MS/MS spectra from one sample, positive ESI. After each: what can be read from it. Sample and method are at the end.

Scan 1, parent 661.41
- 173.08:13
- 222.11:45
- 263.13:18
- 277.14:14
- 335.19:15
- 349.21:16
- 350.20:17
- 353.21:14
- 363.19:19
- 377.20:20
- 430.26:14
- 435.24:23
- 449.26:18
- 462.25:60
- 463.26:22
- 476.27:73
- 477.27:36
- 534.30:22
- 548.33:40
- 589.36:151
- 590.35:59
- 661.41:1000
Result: C33H58N4NaO8+; most likely C33H58N4O8 as [M+Na]+. No structure assigned. Likely class: Peptidomimetics. It comes off at 17.4 min.
Candidates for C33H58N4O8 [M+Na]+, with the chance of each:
CC(C)CC1NC(=O)C(C(C)C)NC(=O)CC(C)COC(=O)C(CC(C)C)N(C)C(=O)C(C(C)C)NC(=O)C(C(C)C)OC1=O (0.14)
Sporidesmolide-I, CC(C)CC1N=C(O)C(C(C)C)N=C(O)C(C(C)C)OC(=O)C(CC(C)C)N(C)C(=O)C(C(C)C)N=C(O)C(C(C)C)OC1=O (0.05)
other (0.81)

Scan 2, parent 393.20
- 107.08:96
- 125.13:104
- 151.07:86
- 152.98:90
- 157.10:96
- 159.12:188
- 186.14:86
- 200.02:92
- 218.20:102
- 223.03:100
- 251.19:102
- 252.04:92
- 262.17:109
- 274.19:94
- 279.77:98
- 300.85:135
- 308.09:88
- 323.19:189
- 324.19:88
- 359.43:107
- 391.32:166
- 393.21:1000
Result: Best ion formula, uncertain: C25H29O4+. This scan alone may not settle the call. It comes off at 17.3 min.

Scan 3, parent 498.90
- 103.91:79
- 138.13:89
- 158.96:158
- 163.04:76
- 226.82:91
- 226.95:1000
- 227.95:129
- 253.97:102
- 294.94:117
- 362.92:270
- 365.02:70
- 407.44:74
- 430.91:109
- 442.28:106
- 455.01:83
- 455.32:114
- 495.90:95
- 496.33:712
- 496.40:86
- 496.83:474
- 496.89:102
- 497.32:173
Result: Reads as inorganic or metal-containing ion. This scan alone may not settle the call. It comes off at 19.9 min.

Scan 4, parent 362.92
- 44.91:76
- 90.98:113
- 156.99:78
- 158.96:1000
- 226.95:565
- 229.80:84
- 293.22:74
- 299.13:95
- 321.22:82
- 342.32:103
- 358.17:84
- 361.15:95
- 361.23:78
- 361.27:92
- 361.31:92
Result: Reads as inorganic or metal-containing ion. It comes off at 19.9 min.

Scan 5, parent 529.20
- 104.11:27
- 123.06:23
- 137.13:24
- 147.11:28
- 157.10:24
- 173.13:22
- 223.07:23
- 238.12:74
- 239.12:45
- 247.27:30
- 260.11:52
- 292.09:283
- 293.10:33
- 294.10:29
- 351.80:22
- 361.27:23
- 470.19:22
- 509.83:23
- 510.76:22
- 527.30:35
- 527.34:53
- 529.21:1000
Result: [M+Na]+ of C32H30N2O4; a weak lead is Asperphenamate, O=C(NC(COC(=O)C(Cc1ccccc1)NC(=O)c1ccccc1)Cc1ccccc1)c1ccccc1 or something close to it. It comes off at 14.7 min.
Candidates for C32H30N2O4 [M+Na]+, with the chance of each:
Asperphenamate, O=C(NC(COC(=O)C(Cc1ccccc1)NC(=O)c1ccccc1)Cc1ccccc1)c1ccccc1 (0.45)
other (0.55)

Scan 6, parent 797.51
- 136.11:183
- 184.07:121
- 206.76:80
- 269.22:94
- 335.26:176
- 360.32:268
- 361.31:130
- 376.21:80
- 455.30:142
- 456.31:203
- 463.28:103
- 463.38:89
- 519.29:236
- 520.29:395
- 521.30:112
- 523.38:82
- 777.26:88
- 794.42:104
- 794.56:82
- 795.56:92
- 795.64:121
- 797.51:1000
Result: Best ion formula, uncertain: C42H74N2O10P+. It comes off at 18.6 min.

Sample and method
Species: Peltigera hymenina (lichen)
MS platform: maXis
Preparation in this study: Lichen surface scraped with a needle, extracted with organic solvent (50:50 acetonitrile/water), analysed by UHPLC on a C18 column with Maxis Q-TOF, positive ESI, data-dependent MS/MS.
Sample: material: lichen surface scrape; method: UHPLC C18, Maxis Q-TOF, positive ESI; extract: 50:50 acetonitrile/water
Title: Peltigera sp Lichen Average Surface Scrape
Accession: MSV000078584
